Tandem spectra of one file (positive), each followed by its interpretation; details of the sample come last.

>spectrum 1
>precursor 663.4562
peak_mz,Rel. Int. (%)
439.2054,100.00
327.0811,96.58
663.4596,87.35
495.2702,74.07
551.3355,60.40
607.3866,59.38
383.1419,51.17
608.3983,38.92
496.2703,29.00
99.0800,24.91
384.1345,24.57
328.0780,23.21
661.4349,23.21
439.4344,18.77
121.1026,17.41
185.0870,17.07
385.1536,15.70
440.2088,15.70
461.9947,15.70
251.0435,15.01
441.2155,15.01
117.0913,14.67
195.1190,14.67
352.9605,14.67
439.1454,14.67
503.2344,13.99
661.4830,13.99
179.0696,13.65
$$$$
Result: Tentatively Tris(2,4-di-tert-butylphenyl)phosphate, CC(C)(C)c1ccc(OP(=O)(Oc2ccc(C(C)(C)C)cc2C(C)(C)C)Oc2ccc(C(C)(C)C)cc2C(C)(C)C)c(C(C)(C)C)c1 or a related isomer (C42H63O4P, [M+H]+). Retention time: 9.0 min.

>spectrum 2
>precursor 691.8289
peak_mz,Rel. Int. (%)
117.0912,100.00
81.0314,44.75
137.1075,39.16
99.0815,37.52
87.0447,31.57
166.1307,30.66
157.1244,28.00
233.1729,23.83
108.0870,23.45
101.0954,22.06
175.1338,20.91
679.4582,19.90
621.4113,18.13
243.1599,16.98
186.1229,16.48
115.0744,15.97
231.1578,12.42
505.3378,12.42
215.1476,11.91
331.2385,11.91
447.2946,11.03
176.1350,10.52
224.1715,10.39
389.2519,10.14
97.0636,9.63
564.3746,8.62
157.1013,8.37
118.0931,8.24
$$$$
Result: Fragments with one fitting formula: 157.1013 C12H13+, 137.1075 C8H13N2+, 117.0912 C6H13O2+, 87.0447 C4H7O2+. Retention time: 9.0 min.

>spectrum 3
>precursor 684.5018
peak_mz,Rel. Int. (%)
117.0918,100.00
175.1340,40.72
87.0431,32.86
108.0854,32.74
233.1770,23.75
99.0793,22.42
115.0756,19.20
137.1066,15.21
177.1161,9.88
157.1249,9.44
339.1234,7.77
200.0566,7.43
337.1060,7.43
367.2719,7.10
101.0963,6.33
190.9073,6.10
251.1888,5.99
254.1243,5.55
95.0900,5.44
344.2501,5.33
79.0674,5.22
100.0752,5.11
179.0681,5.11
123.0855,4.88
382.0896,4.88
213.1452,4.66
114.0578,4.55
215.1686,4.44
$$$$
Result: Fragments with one fitting formula: 117.0918 C6H13O2+, 115.0756 C6H11O2+, 101.0963 C6H13O+. Retention time: 9.0 min.

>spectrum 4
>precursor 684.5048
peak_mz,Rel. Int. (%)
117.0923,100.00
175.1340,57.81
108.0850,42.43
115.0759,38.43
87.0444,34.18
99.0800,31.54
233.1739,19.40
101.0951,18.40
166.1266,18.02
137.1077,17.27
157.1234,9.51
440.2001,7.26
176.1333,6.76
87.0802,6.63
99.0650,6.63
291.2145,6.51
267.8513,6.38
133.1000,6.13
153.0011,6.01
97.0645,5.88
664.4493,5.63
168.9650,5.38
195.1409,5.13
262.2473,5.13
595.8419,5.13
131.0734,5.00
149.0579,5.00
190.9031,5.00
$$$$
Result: Fragments with one fitting formula: 157.1234 C9H17O2+, 137.1077 C8H13N2+, 115.0759 C6H11O2+, 87.0444 C4H7O2+. Retention time: 9.0 min.

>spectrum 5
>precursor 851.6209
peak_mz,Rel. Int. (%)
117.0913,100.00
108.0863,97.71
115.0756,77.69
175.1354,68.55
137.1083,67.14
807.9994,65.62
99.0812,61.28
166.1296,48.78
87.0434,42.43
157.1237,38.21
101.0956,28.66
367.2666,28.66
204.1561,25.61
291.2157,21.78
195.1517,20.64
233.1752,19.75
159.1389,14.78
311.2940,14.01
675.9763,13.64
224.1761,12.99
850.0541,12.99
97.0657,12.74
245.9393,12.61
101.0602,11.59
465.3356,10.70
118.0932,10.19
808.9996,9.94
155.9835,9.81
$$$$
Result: Fragments with one fitting formula: 159.1389 C9H19O2+, 137.1083 C8H13N2+, 117.0913 C6H13O2+, 115.0756 C6H11O2+, 101.0602 C5H9O2+, 99.0812 C6H11O+, 97.0657 C6H9O+. Retention time: 9.0 min.

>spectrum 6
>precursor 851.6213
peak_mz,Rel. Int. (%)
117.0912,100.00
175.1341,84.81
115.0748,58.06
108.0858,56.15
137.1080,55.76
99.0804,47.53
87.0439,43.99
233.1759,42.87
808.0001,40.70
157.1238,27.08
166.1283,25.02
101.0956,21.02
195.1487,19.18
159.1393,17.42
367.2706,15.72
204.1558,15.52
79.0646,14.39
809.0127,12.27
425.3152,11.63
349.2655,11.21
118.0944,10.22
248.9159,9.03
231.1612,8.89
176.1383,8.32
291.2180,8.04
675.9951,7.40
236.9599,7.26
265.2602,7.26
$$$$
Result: Fragments with one fitting formula: 137.1080 C8H13N2+, 117.0912 C6H13O2+, 99.0804 C6H11O+, 87.0439 C4H7O2+. Retention time: 9.1 min.

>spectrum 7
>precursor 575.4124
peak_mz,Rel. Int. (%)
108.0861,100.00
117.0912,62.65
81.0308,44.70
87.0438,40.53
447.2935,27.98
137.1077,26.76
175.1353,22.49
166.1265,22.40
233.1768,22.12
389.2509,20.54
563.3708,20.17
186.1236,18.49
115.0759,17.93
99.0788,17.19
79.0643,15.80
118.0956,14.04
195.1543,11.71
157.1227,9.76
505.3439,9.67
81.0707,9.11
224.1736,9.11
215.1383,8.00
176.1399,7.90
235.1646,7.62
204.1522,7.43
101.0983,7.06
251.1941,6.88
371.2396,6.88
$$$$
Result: Fragments with one fitting formula: 157.1227 C9H17O2+, 137.1077 C8H13N2+, 117.0912 C6H13O2+, 115.0759 C6H11O2+, 87.0438 C4H7O2+, 81.0707 C6H9+. Retention time: 9.1 min.

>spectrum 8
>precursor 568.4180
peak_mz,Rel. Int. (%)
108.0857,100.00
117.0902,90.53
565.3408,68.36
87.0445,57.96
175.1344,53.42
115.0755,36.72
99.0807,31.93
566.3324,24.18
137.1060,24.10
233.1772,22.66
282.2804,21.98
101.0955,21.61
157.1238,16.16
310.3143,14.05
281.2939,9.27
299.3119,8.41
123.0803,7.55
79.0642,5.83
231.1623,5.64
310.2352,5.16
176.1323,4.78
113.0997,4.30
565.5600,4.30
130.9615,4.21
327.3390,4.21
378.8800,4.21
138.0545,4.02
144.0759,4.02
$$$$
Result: Fragments with one fitting formula: 115.0755 C6H11O2+, 99.0807 C6H11O+, 87.0445 C4H7O2+. Retention time: 9.1 min.

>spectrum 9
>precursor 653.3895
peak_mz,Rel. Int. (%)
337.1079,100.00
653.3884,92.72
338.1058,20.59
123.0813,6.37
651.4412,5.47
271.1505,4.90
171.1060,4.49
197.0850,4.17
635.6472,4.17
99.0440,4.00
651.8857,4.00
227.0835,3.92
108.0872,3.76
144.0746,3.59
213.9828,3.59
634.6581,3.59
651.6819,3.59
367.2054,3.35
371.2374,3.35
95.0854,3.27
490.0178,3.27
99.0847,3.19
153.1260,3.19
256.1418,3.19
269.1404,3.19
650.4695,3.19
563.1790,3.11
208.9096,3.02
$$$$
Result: Tentative composition C35H57O11+. A better scan would help confirm this. Retention time: 9.1 min.
Fragment ions: 99.0440 C5H7O2+; 123.0813 C8H11O+; 337.1079 C20H17O5+; 653.3884 C35H57O11+ (precursor)

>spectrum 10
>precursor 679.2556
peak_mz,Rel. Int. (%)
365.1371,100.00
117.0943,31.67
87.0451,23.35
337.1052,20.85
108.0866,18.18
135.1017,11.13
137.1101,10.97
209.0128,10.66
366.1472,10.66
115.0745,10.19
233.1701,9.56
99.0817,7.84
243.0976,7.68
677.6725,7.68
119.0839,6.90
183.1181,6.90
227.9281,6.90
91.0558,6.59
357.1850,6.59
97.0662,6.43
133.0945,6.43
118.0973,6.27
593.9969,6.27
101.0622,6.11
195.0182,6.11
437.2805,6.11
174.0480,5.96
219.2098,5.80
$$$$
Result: Fragments with one fitting formula: 135.1017 C6H15O3+. Retention time: 9.1 min.

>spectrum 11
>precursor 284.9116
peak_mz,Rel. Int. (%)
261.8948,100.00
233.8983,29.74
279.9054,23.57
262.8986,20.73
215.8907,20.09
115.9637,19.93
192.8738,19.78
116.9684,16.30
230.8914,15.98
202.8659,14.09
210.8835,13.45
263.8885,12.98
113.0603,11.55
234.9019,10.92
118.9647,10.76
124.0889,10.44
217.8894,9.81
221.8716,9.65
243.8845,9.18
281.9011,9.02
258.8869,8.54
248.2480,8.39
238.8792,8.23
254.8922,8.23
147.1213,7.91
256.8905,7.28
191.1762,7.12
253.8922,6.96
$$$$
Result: Likely inorganic or metal-containing ion. Retention time: 9.2 min.

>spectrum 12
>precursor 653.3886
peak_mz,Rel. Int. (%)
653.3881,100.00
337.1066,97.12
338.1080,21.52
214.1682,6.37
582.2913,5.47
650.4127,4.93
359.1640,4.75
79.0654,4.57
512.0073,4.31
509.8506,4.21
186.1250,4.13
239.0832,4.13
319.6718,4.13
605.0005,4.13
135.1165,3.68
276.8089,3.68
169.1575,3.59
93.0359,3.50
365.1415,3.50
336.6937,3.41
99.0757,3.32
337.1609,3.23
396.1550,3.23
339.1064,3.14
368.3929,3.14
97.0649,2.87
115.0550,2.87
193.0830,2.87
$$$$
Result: Tentative composition C35H57O11+. A better scan would help confirm this. Retention time: 9.2 min.

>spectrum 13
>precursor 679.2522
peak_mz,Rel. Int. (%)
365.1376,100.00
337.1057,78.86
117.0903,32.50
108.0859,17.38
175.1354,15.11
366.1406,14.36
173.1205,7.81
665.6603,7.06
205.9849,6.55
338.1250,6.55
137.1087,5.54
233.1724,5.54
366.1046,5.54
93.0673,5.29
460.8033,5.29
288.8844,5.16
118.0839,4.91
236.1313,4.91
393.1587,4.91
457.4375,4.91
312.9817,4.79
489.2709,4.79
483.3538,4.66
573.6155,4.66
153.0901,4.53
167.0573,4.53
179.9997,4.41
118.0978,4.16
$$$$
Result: Tentative composition C36H35N6O8+. A better scan would help confirm this. Retention time: 9.2 min.
Fragment ions: 118.0978 C4H12N3O+; 137.1087 C8H13N2+; 167.0573 C6H7N4O2+; 175.1354 C12H17N+•; 233.1724 C8H21N6O2+; 337.1057 C16H13N6O3+; 365.1376 C18H17N6O3+

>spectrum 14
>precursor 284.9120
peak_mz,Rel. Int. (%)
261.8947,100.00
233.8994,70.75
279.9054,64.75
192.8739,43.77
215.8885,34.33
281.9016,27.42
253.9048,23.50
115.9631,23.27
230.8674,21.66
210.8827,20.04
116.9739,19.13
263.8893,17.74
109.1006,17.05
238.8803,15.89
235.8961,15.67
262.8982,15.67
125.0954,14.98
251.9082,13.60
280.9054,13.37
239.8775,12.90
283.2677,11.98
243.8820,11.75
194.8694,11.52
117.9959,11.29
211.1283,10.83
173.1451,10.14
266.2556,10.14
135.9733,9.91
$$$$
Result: Likely inorganic or metal-containing ion. Retention time: 9.2 min.

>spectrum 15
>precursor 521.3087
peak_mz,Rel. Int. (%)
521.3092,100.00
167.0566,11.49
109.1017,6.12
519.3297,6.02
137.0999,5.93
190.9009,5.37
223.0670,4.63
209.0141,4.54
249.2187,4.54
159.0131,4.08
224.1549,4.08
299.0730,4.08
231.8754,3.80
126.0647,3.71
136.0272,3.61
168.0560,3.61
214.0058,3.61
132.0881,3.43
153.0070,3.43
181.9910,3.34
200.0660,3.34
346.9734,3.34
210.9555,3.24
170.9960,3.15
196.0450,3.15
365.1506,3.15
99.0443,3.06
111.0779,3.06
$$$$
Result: Fragments with one fitting formula: 168.0560 C10H6N3+, 167.0566 C6H7N4O2+, 109.1017 C8H13+, 99.0443 C5H7O2+. Retention time: 9.2 min.

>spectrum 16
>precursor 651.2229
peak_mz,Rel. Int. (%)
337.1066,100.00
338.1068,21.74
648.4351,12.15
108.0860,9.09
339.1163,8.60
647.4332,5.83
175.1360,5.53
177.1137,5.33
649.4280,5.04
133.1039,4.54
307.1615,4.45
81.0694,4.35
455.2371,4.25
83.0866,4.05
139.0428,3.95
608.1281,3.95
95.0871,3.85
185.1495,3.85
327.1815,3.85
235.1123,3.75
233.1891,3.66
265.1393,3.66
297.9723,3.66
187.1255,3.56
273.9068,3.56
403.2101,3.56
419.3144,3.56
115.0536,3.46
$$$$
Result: Tentative composition C36H36NaO10+. A better scan would help confirm this. Retention time: 9.2 min.
Fragment ions: 81.0694 C6H9+; 83.0866 C6H11+; 337.1066 C18H18NaO5+

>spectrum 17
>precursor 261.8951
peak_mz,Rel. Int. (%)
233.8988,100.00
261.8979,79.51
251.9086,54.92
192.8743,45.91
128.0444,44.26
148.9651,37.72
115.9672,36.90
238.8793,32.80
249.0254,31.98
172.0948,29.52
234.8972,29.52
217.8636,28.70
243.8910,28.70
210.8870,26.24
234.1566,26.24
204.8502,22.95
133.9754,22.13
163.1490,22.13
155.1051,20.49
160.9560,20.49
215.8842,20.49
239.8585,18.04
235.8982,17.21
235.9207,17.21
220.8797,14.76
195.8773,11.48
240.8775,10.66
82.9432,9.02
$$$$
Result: Likely inorganic or metal-containing ion. Retention time: 9.4 min.

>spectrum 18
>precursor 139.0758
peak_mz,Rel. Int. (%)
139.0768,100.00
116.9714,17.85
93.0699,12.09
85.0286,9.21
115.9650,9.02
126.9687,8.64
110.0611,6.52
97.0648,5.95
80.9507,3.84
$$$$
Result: Tentative composition C8H11O2+. Retention time: 9.4 min.

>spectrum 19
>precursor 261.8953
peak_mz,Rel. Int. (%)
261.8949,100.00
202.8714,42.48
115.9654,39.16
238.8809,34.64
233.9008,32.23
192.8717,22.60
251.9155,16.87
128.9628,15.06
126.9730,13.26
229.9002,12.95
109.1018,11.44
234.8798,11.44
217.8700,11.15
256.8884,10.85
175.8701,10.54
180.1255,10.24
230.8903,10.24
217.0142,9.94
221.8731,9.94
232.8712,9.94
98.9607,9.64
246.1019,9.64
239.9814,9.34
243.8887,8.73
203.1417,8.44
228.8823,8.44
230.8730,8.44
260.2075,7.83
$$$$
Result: Likely inorganic or metal-containing ion. Retention time: 9.4 min.

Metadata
Source: Homo sapiens
Mass spectrometer: maXis
Preparation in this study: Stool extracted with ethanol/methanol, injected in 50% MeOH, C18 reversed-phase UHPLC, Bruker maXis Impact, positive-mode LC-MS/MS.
Material: stool
Recent antibiotic use: <1 week
Extract: ethanol extraction
Title: CMI - UVA Fecal Metabolomics 10.11.2018
Repository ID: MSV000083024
